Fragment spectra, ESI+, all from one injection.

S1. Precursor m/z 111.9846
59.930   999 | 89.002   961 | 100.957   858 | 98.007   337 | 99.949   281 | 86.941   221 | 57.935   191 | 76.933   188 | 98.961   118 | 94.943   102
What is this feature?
Likely inorganic or metal-containing ion. Observed at 571 s.

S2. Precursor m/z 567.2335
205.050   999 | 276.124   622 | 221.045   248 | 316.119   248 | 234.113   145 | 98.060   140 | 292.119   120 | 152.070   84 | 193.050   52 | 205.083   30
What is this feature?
Low-mass fragments fit 152.070 C8H10NO2+, 98.060 C5H8NO+. No formula scored well. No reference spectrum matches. Observed at 553 s.

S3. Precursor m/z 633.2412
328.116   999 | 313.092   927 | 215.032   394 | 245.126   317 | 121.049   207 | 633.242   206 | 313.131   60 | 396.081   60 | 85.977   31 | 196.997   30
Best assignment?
Ion C32H38N2NaO10+, likely [2M+Na]+ of C16H19NO5; structure open. This ion alone may not settle the call. Observed at 566 s.
Peaks:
m/z 633.242 precursor
m/z 328.116 C16H19NNaO5+
m/z 313.131 C19H18N2NaO+
m/z 313.092 C14H17O8+
m/z 245.126 C12H18N2NaO2+
m/z 215.032 C10H8NaO4+
m/z 121.049 C4H9O4+

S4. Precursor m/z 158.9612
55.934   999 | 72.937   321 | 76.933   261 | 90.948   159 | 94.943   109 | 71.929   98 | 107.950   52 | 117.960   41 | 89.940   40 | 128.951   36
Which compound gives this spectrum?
Likely inorganic or metal-containing ion. Observed at 563 s.

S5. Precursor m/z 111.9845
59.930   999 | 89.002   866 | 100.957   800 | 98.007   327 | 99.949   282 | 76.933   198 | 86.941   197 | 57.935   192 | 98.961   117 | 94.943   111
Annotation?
Likely inorganic or metal-containing ion. Observed at 561 s.

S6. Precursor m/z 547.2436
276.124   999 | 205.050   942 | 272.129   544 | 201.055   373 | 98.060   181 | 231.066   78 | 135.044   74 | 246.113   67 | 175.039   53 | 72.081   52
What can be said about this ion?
Low-mass fragments fit 98.060 C5H8NO+, 72.081 C4H10N+. Candidate ion formulas, none certain: C31H35N2O7+ (98% of fragment height). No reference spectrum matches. Observed at 557 s.

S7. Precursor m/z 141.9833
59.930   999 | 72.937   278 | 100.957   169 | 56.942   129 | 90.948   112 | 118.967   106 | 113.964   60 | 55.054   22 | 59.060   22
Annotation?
Likely inorganic or metal-containing ion. Observed at 553 s.

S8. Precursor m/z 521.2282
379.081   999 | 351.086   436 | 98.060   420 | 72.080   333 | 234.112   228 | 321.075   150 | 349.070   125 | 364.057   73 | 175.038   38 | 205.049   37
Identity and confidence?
Low-mass fragments fit 98.060 C5H8NO+, 72.080 C4H10N+. Candidate ion formulas, none certain: C29H33N2O7+ (91% of fragment height). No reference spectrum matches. Observed at 561 s.

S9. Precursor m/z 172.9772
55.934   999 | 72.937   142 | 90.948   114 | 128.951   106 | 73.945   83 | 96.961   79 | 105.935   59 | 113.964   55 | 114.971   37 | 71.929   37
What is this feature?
Likely inorganic or metal-containing ion. Observed at 560 s.

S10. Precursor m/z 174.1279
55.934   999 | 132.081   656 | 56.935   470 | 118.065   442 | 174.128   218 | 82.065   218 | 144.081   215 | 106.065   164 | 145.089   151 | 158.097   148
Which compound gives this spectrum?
Ion C12H16N+, likely [M+H]+ of C12H15N; structure open. Observed at 569 s.
Candidates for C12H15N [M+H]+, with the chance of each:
2,2,4-Trimethyl-1,2-dihydroquinoline, CC1=CC(C)(C)Nc2ccccc21, p=0.45
2,2,3-trimethyl-1H-quinoline, CC1=Cc2ccccc2NC1(C)C, p=0.06
something else, p=0.49
Peaks:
m/z 174.128 precursor
m/z 158.097 C11H12N+ (CH4 lost)
m/z 145.089 C10H11N+•
m/z 144.081 C10H10N+ (C2H6 lost)
m/z 132.081 C9H10N+ (C3H6 lost)
m/z 118.065 C8H8N+ (C4H8 lost)
m/z 106.065 C7H8N+ (C5H8 lost)
m/z 82.065 C5H8N+ (C7H8 lost)

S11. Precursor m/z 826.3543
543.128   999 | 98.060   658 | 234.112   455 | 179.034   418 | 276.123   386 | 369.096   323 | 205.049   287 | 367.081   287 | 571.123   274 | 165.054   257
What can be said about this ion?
Low-mass fragments fit 98.060 C5H8NO+. No formula scored well. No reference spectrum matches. Observed at 553 s.

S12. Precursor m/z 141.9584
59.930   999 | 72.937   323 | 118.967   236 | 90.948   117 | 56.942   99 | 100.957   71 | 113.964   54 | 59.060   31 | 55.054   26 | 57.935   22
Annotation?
Likely inorganic or metal-containing ion. Observed at 553 s.

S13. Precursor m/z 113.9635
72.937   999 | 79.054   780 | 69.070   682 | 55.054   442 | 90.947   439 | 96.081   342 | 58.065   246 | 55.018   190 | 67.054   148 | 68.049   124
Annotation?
No formula scored well. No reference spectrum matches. Observed at 563 s.

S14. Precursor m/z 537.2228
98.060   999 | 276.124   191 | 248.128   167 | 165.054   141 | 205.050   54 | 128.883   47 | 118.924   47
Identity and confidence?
Low-mass fragments fit 98.060 C5H8NO+. Candidate ion formulas, none certain: C21H37N4O10S+ (85% of fragment height). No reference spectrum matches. Observed at 568 s.

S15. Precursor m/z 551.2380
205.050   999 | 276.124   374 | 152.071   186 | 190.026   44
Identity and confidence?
Ion formula probably C30H35N2O8+. This ion alone may not settle the call. Observed at 566 s.
Peaks:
m/z 276.124 C15H18NO4+
m/z 205.050 C11H9O4+
m/z 152.071 C8H10NO2+

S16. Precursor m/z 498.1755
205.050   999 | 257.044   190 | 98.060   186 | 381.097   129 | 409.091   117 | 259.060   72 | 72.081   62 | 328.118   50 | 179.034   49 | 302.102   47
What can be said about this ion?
Ion formula probably C26H28NO9+. Observed at 565 s.
Peaks:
m/z 409.091 C22H17O8+ (C4H11NO lost)
m/z 381.097 C21H17O7+
m/z 328.118 C18H18NO5+
m/z 302.102 C16H16NO5+
m/z 259.060 C14H11O5+
m/z 257.044 C14H9O5+
m/z 205.050 C11H9O4+
m/z 179.034 C9H7O4+
m/z 98.060 C5H8NO+
m/z 72.081 C4H10N+

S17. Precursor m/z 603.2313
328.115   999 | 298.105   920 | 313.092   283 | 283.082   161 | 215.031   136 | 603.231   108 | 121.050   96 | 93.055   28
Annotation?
Ion C31H36N2NaO9+, likely [M+Na]+ of C31H36N2O9; structure open. Observed at 564 s.
Candidates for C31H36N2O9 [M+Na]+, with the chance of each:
COc1cc2c(cc1C1C(C(=O)N3CCCC3)C(c3cc4c(c(OC)c3OC)OCO4)C1C(=O)N1CCCC1)OCO2, p=0.17
COc1cc2c(cc1C1C(C(=O)N3CCCC3)C(c3cc4c(cc3OC)OCO4)C1C(=O)N1CCC(OC)C1)OCO2, p=0.05
something else, p=0.78
Peaks:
m/z 603.231 precursor
m/z 328.115 C16H19NNaO5+
m/z 313.092 C14H17O8+
m/z 298.105 C15H17NNaO4+
m/z 283.082 C13H15O7+
m/z 215.031 C10H8NaO4+
m/z 121.050 C4H9O4+

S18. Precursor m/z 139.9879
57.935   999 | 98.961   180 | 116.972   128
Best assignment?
Likely inorganic or metal-containing ion. Observed at 555 s.

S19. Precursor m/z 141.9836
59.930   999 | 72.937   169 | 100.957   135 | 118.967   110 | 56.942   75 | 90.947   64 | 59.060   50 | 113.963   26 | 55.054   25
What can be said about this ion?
Likely inorganic or metal-containing ion. Observed at 565 s.

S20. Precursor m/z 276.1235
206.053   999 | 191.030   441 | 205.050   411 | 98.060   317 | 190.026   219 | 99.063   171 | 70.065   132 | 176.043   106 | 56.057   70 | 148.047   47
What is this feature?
The ion is C15H18NO4+. Much of the strong signal is not assigned to this ion. Observed at 569 s.

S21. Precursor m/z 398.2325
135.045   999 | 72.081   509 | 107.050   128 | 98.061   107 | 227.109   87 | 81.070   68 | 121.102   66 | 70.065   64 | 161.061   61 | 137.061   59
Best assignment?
Low-mass fragments fit 107.050 C7H7O+, 98.061 C5H8NO+, 81.070 C6H9+, 72.081 C4H10N+, 70.065 C4H8N+. No formula scored well. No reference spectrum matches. Observed at 567 s.

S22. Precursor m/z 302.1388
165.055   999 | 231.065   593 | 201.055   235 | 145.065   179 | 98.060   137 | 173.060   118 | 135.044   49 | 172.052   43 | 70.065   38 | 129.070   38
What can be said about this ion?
[M+H]+ of C17H19NO4; a weak lead is COc1cc2c(cc1C=CC=CC(=O)N1CCCC1)OCO2 or something close to it. Likely class: Benzodioxoles. Observed at 556 s.
Candidates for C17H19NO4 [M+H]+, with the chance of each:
COc1cc2c(cc1C=CC=CC(=O)N1CCCC1)OCO2, p=0.36
something else, p=0.64
Peaks:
m/z 231.065 C13H11O4+ (C4H9N lost)
m/z 201.055 C12H9O3+
m/z 173.060 C11H9O2+
m/z 165.055 C9H9O3+
m/z 145.065 C10H9O+
m/z 135.044 C8H7O2+
m/z 98.060 C5H8NO+

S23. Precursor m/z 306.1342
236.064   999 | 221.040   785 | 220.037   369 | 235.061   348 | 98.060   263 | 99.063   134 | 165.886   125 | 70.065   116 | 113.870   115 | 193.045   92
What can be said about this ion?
The ion is C16H20NO5+. Much of the strong signal is not assigned to this ion. Observed at 559 s.

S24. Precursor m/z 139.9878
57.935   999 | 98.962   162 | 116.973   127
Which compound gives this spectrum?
Likely inorganic or metal-containing ion. Observed at 564 s.

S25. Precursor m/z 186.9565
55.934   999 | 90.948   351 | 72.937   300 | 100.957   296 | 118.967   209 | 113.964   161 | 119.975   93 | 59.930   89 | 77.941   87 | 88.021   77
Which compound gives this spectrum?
Likely inorganic or metal-containing ion. Observed at 561 s.

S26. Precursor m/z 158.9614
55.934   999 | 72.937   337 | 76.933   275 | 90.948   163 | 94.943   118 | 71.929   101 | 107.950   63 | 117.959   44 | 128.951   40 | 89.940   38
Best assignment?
Likely inorganic or metal-containing ion. Observed at 560 s.

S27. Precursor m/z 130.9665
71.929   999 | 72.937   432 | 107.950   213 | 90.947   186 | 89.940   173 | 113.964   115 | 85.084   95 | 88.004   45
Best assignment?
Likely inorganic or metal-containing ion. Observed at 561 s.

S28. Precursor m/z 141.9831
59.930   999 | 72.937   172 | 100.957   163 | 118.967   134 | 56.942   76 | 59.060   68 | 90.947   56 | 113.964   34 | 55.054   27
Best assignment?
Likely inorganic or metal-containing ion. Observed at 556 s.

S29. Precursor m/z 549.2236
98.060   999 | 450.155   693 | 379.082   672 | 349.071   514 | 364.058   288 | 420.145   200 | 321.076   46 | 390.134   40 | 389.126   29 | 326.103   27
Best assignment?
Low-mass fragments fit 98.060 C5H8NO+. Candidate ion formulas, none certain: C30H33N2O8+ (98% of fragment height). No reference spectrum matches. Observed at 555 s.

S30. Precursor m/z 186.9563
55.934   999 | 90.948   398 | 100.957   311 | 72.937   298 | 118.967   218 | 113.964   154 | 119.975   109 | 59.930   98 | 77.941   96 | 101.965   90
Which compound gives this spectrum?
Likely inorganic or metal-containing ion. Observed at 565 s.

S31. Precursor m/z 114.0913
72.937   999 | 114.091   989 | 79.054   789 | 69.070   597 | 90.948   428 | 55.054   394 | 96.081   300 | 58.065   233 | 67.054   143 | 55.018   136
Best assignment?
Ion C6H12NO+, likely [M+H]+ of C6H11NO; structure open. Observed at 565 s.
Candidates, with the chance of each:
Caprolactam, OC1=NCCCCC1 as [M+H]+, p=0.12
Aminocaproic acid, NCCCCCC(=O)O as [M+H-H2O]+, p=0.04
Leucine, CC(C)CC(N)C(=O)O as [M+H-H2O]+, p=0.04
3-iminohexan-2-one, CCCC(=N)C(C)=O as [M+H]+, p=0.03
something else, p=0.77
Peaks:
m/z 114.091 precursor
m/z 96.081 C6H10N+ (H2O lost)
m/z 79.054 C6H7+ (H2O + NH3 lost)
m/z 69.070 C5H9+ (CH3NO lost)
m/z 67.054 C5H7+ (CH5NO lost)
m/z 58.065 C3H8N+ (C3H4O lost)
m/z 55.054 C4H7+ (C2H5NO lost)
m/z 55.018 C3H3O+ (C3H9N lost)

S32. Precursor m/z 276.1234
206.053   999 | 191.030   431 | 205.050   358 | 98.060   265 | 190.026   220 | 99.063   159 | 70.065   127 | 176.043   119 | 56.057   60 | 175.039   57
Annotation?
The ion is C15H18NO4+. Much of the strong signal is not assigned to this ion. Observed at 572 s.

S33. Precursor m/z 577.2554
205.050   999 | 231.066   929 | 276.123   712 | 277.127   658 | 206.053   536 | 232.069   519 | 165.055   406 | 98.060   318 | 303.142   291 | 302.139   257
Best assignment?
Ion formula probably C32H37N2O8+. A better scan would help confirm this. Observed at 571 s.
Peaks:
m/z 302.139 C17H20NO4+
m/z 276.123 C15H18NO4+
m/z 232.069 C8H12N2O6+•
m/z 231.066 C13H11O4+
m/z 205.050 C11H9O4+
m/z 165.055 C9H9O3+
m/z 98.060 C5H8NO+

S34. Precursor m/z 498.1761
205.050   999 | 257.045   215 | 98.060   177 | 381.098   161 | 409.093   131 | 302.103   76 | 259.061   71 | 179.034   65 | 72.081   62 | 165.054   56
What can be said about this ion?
Ion formula probably C26H28NO9+. Observed at 559 s.
Peaks:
m/z 409.093 C22H17O8+ (C4H11NO lost)
m/z 381.098 C21H17O7+
m/z 302.103 C16H16NO5+
m/z 259.061 C14H11O5+
m/z 257.045 C14H9O5+
m/z 205.050 C11H9O4+
m/z 179.034 C9H7O4+
m/z 165.054 C9H9O3+
m/z 98.060 C5H8NO+
m/z 72.081 C4H10N+

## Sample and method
Source: Piper
MS platform: Orbitrap ID-X
Preparation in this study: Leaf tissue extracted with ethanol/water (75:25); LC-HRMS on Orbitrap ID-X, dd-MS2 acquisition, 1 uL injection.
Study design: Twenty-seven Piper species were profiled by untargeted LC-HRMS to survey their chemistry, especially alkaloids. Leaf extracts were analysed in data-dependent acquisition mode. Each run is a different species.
Run details: method: LC-HRMS Orbitrap ID-X, dd-MS2, 1 uL injection; extract: ethanol/water 75:25; material: leaf
Data set: Piper Plants LC-HRMS Screening
Tags: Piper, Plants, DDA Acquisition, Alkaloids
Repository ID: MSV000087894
